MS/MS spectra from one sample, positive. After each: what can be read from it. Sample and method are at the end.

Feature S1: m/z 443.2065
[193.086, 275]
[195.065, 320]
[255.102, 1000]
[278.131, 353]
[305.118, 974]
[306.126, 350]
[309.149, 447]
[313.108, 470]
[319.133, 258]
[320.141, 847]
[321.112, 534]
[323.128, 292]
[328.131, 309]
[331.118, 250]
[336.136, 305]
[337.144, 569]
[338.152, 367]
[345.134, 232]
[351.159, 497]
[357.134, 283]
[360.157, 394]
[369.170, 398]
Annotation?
Tentative composition C25H31O7+. Eluted at 10.6 min.
Peak assignments: m/z 369.170 C22H25O5+ loss of C3H6O2; m/z 360.157 C20H24O6+•; m/z 357.134 C20H21O6+ loss of C5H10O; m/z 351.159 C22H23O4+ loss of C3H8O3; m/z 345.134 C19H21O6+ loss of C6H10O; m/z 337.144 C21H21O4+ loss of C4H10O3; m/z 336.136 C21H20O4+•; m/z 331.118 C18H19O6+ loss of C7H12O; m/z 328.131 C19H20O5+•; m/z 323.128 C20H19O4+ loss of C5H12O3; m/z 320.141 C21H20O3+•; m/z 313.108 C18H17O5+ loss of C7H14O2; m/z 255.102 C16H15O3+ loss of C9H16O4; m/z 195.065 C10H11O4+; m/z 193.086 C11H13O3+

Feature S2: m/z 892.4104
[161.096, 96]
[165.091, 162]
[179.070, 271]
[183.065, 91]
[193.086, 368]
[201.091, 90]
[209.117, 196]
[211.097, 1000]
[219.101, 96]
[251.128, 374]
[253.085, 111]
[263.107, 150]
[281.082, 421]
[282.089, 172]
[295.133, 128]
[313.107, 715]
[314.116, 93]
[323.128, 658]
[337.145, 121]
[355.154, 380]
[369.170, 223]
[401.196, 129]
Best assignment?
By mass alone: 165.091 C10H13O2+. No formula scored well. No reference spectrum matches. Eluted at 10.6 min.

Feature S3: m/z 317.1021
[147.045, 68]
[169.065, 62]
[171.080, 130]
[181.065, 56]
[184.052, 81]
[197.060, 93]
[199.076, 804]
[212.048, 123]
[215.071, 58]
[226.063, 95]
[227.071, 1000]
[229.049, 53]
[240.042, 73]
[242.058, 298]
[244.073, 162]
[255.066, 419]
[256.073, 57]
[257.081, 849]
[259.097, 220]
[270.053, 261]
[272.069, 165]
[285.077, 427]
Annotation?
C17H17O6+; most likely C17H16O6 as [M+H]+. No structure assigned. Eluted at 10.5 min.
Peak assignments: m/z 257.081 C15H13O4+ loss of C2H4O2; m/z 255.066 C15H11O4+ loss of C2H6O2; m/z 244.073 C14H12O4+•; m/z 242.058 C14H10O4+•; m/z 229.049 C13H9O4+ loss of C4H8O2; m/z 227.071 C14H11O3+ loss of C3H6O3; m/z 215.071 C13H11O3+ loss of C4H6O3; m/z 199.076 C13H11O2+ loss of C4H6O4; m/z 197.060 C13H9O2+ loss of C4H8O4; m/z 181.065 C13H9O+ loss of C4H8O5; m/z 171.080 C12H11O+ loss of C5H6O5; m/z 169.065 C12H9O+ loss of C5H8O5; m/z 147.045 C9H7O2+ loss of C8H10O4

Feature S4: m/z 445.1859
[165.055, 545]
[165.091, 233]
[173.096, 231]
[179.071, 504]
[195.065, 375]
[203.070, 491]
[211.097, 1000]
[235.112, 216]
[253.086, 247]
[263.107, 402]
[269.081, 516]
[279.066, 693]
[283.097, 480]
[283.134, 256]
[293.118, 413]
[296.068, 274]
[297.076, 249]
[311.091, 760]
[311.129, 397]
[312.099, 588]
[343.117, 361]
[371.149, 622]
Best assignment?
Tentative composition C24H29O8+. Eluted at 10.5 min.
Peak assignments: m/z 371.149 C21H23O6+ loss of C3H6O2; m/z 343.117 C19H19O6+ loss of C5H10O2; m/z 312.099 C18H16O5+•; m/z 311.091 C18H15O5+ loss of C6H14O3; m/z 297.076 C17H13O5+ loss of C7H16O3; m/z 296.068 C17H12O5+•; m/z 293.118 C19H17O3+ loss of C5H12O5; m/z 283.134 C18H19O3+ loss of C6H10O5; m/z 283.097 C17H15O4+ loss of C7H14O4; m/z 269.081 C16H13O4+ loss of C8H16O4; m/z 263.107 C18H15O2+ loss of C6H14O6; m/z 253.086 C16H13O3+ loss of C8H16O5; m/z 235.112 C17H15O+; m/z 211.097 C11H15O4+; m/z 203.070 C12H11O3+; m/z 195.065 C10H11O4+; m/z 179.071 C10H11O3+; m/z 173.096 C12H13O+; m/z 165.091 C10H13O2+; m/z 165.055 C9H9O3+

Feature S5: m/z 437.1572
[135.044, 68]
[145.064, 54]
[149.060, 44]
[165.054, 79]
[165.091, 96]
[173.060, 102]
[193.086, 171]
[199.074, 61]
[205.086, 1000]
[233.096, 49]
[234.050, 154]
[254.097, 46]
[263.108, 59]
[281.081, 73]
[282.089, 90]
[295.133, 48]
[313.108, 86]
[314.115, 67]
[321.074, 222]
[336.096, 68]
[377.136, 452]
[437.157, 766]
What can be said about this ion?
Tentative composition C23H26NaO7+. Eluted at 10.6 min.
Peak assignments: m/z 437.157 C23H26NaO7+ precursor; m/z 377.136 C21H22NaO5+ loss of C2H4O2; m/z 321.074 C17H14NaO5+ loss of C6H12O2; m/z 295.133 C19H19O3+ loss of C4H7NaO4; m/z 281.081 C17H13O4+ loss of C6H13NaO3; m/z 234.050 C10H11NaO5+•; m/z 233.096 C17H13O+; m/z 205.086 C12H13O3+; m/z 199.074 C13H11O2+; m/z 193.086 C11H13O3+; m/z 173.060 C11H9O2+; m/z 165.091 C10H13O2+; m/z 165.054 C9H9O3+; m/z 149.060 C9H9O2+; m/z 145.064 C10H9O+; m/z 135.044 C8H7O2+

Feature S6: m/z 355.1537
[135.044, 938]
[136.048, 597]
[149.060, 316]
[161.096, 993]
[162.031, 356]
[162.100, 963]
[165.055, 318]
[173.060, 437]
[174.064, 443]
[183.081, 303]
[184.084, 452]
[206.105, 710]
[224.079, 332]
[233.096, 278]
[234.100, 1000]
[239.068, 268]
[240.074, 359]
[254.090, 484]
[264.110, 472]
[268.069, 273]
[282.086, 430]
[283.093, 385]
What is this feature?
The ion is C21H23O5+. This scan alone may not settle the call. Some main peaks are unassigned, so the spectrum may be mixed. Eluted at 10.6 min.

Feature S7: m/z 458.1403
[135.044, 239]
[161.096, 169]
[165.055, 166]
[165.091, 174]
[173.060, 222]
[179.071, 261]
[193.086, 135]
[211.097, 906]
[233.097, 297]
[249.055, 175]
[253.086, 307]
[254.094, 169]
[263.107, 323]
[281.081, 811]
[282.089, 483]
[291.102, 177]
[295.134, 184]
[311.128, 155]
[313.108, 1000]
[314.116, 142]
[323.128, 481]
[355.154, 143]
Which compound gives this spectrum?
By mass alone: 165.091 C10H13O2+. Candidate ion formulas, none certain: C27H21FNO5+, score 0.19. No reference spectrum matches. Eluted at 10.5 min.

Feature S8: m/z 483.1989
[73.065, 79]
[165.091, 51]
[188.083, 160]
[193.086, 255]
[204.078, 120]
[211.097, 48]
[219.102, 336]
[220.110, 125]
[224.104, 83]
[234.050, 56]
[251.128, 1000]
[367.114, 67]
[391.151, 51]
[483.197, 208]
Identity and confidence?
C25H32NaO8+; most likely C25H32O8 as [M+Na]+. No structure assigned. This ion alone may not settle the call. Eluted at 10.6 min.
Peak assignments: m/z 483.197 C25H32NaO8+ precursor; m/z 391.151 C22H24NaO5+ loss of C3H8O3; m/z 367.114 C19H20NaO6+ loss of C6H12O2; m/z 251.128 C14H19O4+; m/z 220.110 C13H16O3+•; m/z 219.102 C13H15O3+; m/z 211.097 C11H15O4+; m/z 204.078 C12H12O3+•; m/z 193.086 C11H13O3+; m/z 188.083 C12H12O2+•; m/z 165.091 C10H13O2+; m/z 73.065 C4H9O+

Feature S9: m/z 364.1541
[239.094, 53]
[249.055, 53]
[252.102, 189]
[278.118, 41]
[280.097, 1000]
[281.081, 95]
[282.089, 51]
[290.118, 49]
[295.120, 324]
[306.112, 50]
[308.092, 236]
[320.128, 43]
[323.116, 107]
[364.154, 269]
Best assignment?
Tentative composition C22H22NO4+. This ion alone may not settle the call. Eluted at 10.6 min.
Peak assignments: m/z 364.154 C22H22NO4+ precursor; m/z 323.116 C19H17NO4+•; m/z 320.128 C20H18NO3+ loss of C2H4O; m/z 308.092 C18H14NO4+ loss of C4H8; m/z 306.112 C19H16NO3+ loss of C3H6O; m/z 295.120 C18H17NO3+•; m/z 290.118 C19H16NO2+ loss of C3H6O2; m/z 281.081 C17H13O4+ loss of C5H9N; m/z 280.097 C17H14NO3+ loss of C5H8O; m/z 278.118 C18H16NO2+ loss of C4H6O2; m/z 252.102 C16H14NO2+ loss of C6H8O2; m/z 249.055 C16H9O3+ loss of C6H13NO

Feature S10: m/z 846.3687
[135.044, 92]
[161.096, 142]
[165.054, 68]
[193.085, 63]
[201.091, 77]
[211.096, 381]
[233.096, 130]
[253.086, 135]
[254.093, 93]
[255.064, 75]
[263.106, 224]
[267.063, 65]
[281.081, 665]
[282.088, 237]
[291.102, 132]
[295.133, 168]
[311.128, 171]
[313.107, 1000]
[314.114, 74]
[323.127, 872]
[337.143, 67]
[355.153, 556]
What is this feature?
Tentative composition C46H56NO14+. This ion alone may not settle the call. Eluted at 10.6 min.
Peak assignments: m/z 355.153 C21H23O5+; m/z 337.143 C21H21O4+; m/z 323.127 C20H19O4+; m/z 313.107 C18H17O5+; m/z 311.128 C19H19O4+; m/z 295.133 C19H19O3+; m/z 291.102 C19H15O3+; m/z 282.088 C17H14O4+•; m/z 281.081 C17H13O4+; m/z 263.106 C18H15O2+; m/z 255.064 C15H11O4+; m/z 253.086 C16H13O3+; m/z 233.096 C17H13O+; m/z 211.096 C11H15O4+; m/z 201.091 C13H13O2+; m/z 193.085 C11H13O3+; m/z 165.054 C9H9O3+; m/z 161.096 C11H13O+; m/z 135.044 C8H7O2+

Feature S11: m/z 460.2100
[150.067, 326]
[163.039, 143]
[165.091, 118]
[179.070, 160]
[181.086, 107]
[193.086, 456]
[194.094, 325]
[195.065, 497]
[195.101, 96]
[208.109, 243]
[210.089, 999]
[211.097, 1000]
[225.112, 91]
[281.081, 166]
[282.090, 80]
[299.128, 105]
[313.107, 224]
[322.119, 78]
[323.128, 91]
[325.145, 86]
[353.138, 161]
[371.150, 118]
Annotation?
Tentative composition C26H31NNaO5+. This ion alone may not settle the call. Eluted at 10.6 min.
Peak assignments: m/z 353.138 C21H21O5+ loss of C5H10NNa; m/z 323.128 C20H19O4+ loss of C6H12NNaO; m/z 313.107 C18H17O5+ loss of C8H14NNa; m/z 299.128 C18H19O4+ loss of C8H12NNaO; m/z 281.081 C17H13O4+ loss of C9H18NNaO; m/z 225.112 C12H17O4+; m/z 211.097 C11H15O4+; m/z 210.089 C12H13NNaO+; m/z 208.109 C13H15NNa+; m/z 195.101 C11H15O3+; m/z 195.065 C10H11O4+; m/z 194.094 C12H13NNa+; m/z 193.086 C11H13O3+; m/z 181.086 C10H13O3+; m/z 179.070 C10H11O3+; m/z 165.091 C10H13O2+; m/z 163.039 C9H7O3+; m/z 150.067 C9H10O2+•

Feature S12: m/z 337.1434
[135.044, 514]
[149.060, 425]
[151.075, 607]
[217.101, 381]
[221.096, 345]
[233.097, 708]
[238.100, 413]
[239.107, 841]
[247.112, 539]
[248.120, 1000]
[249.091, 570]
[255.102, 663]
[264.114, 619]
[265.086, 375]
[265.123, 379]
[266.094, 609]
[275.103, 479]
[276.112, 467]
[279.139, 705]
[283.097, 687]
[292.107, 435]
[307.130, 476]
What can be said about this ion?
Tentative composition C21H21O4+. Eluted at 10.6 min.
Peak assignments: m/z 266.094 C17H14O3+•; m/z 265.123 C18H17O2+ loss of C3H4O2; m/z 265.086 C17H13O3+ loss of C4H8O; m/z 264.114 C18H16O2+•; m/z 255.102 C16H15O3+ loss of C5H6O; m/z 249.091 C17H13O2+ loss of C4H8O2; m/z 248.120 C18H16O+•; m/z 247.112 C18H15O+ loss of C3H6O3; m/z 239.107 C16H15O2+ loss of C5H6O2; m/z 233.097 C17H13O+ loss of C4H8O3; m/z 221.096 C16H13O+ loss of C5H8O3; m/z 217.101 C17H13+ loss of C4H8O4; m/z 151.075 C9H11O2+ loss of C12H10O2; m/z 149.060 C9H9O2+ loss of C12H12O2; m/z 135.044 C8H7O2+

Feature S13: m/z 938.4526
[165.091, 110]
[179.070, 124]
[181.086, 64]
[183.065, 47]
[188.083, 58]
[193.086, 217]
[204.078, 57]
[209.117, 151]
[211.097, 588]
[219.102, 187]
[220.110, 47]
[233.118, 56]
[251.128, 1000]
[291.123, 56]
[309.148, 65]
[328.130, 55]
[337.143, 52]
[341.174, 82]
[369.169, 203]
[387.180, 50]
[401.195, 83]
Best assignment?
C50H68NO16+; most likely C25H32O8 as [2M+NH4]+. No structure assigned. This ion alone may not settle the call. Eluted at 10.6 min.
Peak assignments: m/z 401.195 C23H29O6+; m/z 387.180 C22H27O6+; m/z 369.169 C22H25O5+; m/z 341.174 C21H25O4+; m/z 337.143 C21H21O4+; m/z 309.148 C20H21O3+; m/z 291.123 C16H19O5+; m/z 251.128 C14H19O4+; m/z 233.118 C14H17O3+; m/z 219.102 C13H15O3+; m/z 211.097 C11H15O4+; m/z 209.117 C12H17O3+; m/z 193.086 C11H13O3+; m/z 183.065 C9H11O4+; m/z 181.086 C10H13O3+; m/z 179.070 C10H11O3+; m/z 165.091 C10H13O2+

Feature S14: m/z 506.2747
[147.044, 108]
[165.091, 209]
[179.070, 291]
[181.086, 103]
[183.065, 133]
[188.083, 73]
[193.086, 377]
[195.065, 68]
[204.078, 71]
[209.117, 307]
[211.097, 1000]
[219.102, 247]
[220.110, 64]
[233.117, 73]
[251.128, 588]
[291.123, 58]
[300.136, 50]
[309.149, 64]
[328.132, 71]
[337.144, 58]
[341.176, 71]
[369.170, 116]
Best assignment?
Tentative composition C27H40NO8+. Eluted at 10.6 min.
Peak assignments: m/z 291.123 C16H19O5+; m/z 251.128 C14H19O4+; m/z 233.117 C14H17O3+; m/z 219.102 C13H15O3+; m/z 211.097 C11H15O4+; m/z 209.117 C12H17O3+; m/z 195.065 C10H11O4+; m/z 193.086 C11H13O3+; m/z 183.065 C9H11O4+; m/z 181.086 C10H13O3+; m/z 179.070 C10H11O3+; m/z 165.091 C10H13O2+; m/z 147.044 C9H7O2+

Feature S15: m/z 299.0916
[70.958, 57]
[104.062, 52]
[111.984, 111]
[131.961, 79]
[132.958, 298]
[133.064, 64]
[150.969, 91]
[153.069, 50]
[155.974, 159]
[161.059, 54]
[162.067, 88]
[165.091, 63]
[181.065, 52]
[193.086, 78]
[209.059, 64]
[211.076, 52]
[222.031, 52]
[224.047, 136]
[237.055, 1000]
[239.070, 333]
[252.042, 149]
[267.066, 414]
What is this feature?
C17H15O5+; most likely C17H14O5 as [M+H]+. No structure assigned. Eluted at 10.6 min.
Peak assignments: m/z 267.066 C16H11O4+ loss of CH4O; m/z 252.042 C15H8O4+•; m/z 239.070 C15H11O3+ loss of C2H4O2; m/z 237.055 C15H9O3+ loss of C2H6O2; m/z 224.047 C14H8O3+•; m/z 211.076 C14H11O2+ loss of C3H4O3; m/z 209.059 C14H9O2+ loss of C3H6O3; m/z 181.065 C13H9O+ loss of C4H6O4; m/z 161.059 C10H9O2+ loss of C7H6O3; m/z 153.069 C12H9+ loss of C5H6O5; m/z 133.064 C9H9O+ loss of C8H6O4

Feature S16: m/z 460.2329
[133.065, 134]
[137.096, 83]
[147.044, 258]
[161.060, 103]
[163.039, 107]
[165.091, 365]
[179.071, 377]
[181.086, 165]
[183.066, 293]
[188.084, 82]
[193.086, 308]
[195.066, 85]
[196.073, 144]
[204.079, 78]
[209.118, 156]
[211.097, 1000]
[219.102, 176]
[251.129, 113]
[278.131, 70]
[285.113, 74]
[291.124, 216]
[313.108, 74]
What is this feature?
Tentative composition C25H34NO7+. Eluted at 10.6 min.
Peak assignments: m/z 219.102 C13H15O3+; m/z 211.097 C11H15O4+; m/z 209.118 C12H17O3+; m/z 196.073 C10H12O4+•; m/z 195.066 C10H11O4+; m/z 193.086 C11H13O3+; m/z 183.066 C9H11O4+; m/z 181.086 C10H13O3+; m/z 179.071 C10H11O3+; m/z 165.091 C10H13O2+; m/z 163.039 C9H7O3+; m/z 161.060 C10H9O2+; m/z 147.044 C9H7O2+; m/z 137.096 C9H13O+; m/z 133.065 C9H9O+

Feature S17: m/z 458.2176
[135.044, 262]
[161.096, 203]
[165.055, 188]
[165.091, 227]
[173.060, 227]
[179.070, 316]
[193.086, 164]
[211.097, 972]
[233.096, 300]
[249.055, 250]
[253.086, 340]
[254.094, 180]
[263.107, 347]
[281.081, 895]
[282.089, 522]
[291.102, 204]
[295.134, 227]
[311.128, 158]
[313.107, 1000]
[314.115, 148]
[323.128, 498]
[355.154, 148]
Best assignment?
Tentative composition C25H32NO7+. Eluted at 10.5 min.
Peak assignments: m/z 355.154 C21H23O5+ loss of C4H9NO2; m/z 323.128 C20H19O4+ loss of C5H13NO3; m/z 314.115 C18H18O5+•; m/z 313.107 C18H17O5+ loss of C7H15NO2; m/z 311.128 C19H19O4+ loss of C6H13NO3; m/z 295.134 C19H19O3+ loss of C6H13NO4; m/z 282.089 C17H14O4+•; m/z 281.081 C17H13O4+ loss of C8H19NO3; m/z 263.107 C18H15O2+ loss of C7H17NO5; m/z 254.094 C16H14O3+•; m/z 253.086 C16H13O3+; m/z 249.055 C16H9O3+; m/z 233.096 C17H13O+; m/z 211.097 C11H15O4+; m/z 193.086 C11H13O3+; m/z 179.070 C10H11O3+; m/z 173.060 C11H9O2+; m/z 165.091 C10H13O2+; m/z 165.055 C9H9O3+; m/z 161.096 C11H13O+; m/z 135.044 C8H7O2+

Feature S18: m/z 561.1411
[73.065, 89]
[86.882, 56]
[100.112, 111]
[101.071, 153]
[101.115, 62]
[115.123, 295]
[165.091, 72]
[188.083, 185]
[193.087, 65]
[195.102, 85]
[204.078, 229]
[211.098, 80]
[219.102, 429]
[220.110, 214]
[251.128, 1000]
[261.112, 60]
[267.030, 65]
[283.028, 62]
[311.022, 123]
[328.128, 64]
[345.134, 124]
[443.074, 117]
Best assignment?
By mass alone: 165.091 C10H13O2+, 115.123 C6H15N2+, 101.071 C4H9N2O+, 100.112 C6H14N+, 73.065 C4H9O+. No formula scored well. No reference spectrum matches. Eluted at 10.6 min.

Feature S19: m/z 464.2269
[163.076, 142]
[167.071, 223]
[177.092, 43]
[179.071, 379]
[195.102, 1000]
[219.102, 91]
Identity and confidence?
Tentative composition C24H34NO8+. This ion alone may not settle the call. Eluted at 10.6 min.
Peak assignments: m/z 219.102 C13H15O3+; m/z 195.102 C11H15O3+; m/z 179.071 C10H11O3+; m/z 177.092 C11H13O2+; m/z 167.071 C9H11O3+; m/z 163.076 C10H11O2+

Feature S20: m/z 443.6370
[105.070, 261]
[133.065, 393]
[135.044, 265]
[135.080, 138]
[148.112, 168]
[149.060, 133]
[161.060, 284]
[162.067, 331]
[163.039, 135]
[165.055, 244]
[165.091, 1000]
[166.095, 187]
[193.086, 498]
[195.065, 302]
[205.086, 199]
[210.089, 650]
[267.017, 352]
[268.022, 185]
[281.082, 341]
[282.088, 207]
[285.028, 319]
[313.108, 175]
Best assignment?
By mass alone: 165.091 C10H13O2+, 148.112 C10H14N+, 135.080 C9H11O+, 105.070 C8H9+. No formula scored well. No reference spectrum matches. Eluted at 10.5 min.

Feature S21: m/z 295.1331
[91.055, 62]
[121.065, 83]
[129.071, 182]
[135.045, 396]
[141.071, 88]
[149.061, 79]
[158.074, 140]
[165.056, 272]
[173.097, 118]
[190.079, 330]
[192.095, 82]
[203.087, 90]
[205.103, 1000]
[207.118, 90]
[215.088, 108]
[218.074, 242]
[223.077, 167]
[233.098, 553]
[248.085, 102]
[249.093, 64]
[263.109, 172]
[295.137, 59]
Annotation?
The ion is C19H19O3+. Eluted at 10.6 min.

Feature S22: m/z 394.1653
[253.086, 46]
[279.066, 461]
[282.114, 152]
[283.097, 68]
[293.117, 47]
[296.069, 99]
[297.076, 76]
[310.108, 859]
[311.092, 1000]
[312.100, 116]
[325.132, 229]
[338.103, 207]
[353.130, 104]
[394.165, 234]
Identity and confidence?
Tentative composition C23H24NO5+. Eluted at 10.5 min.
Peak assignments: m/z 394.165 C23H24NO5+ precursor; m/z 338.103 C19H16NO5+ loss of C4H8; m/z 325.132 C19H19NO4+•; m/z 311.092 C18H15O5+ loss of C5H9N; m/z 310.108 C18H16NO4+ loss of C5H8O; m/z 297.076 C17H13O5+ loss of C6H11N; m/z 293.117 C19H17O3+ loss of C4H7NO2; m/z 283.097 C17H15O4+ loss of C6H9NO; m/z 253.086 C16H13O3+ loss of C7H11NO2

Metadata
Organism: Piper
Instrument: Orbitrap ID-X
Preparation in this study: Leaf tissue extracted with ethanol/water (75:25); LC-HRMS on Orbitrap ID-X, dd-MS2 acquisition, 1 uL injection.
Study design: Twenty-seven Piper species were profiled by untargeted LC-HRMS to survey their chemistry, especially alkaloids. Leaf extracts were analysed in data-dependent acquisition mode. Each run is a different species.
Material: leaf
Method: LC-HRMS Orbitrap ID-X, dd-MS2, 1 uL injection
Extract: ethanol/water 75:25
Study: Piper Plants LC-HRMS Screening
Tags: Piper, Plants, DDA Acquisition, Alkaloids
